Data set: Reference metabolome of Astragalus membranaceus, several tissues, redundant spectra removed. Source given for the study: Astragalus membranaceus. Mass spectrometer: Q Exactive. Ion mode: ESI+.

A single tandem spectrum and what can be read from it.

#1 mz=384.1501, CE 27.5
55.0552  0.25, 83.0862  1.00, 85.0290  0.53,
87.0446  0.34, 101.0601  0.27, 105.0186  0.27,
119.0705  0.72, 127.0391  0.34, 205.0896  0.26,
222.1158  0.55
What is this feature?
Likely formula C14H22O11 ([M+NH4]+, ion C14H26NO11+). Estimated probability 0.73.
Annotated peaks: 55.0552: C4H7+; 83.0862: C6H11+; 85.0290: C4H5O2+; 87.0446: C4H7O2+; 101.0601: C5H9O2+; 105.0186: C3H5O4+; 119.0705: C5H11O3+; 127.0391: C6H7O3+
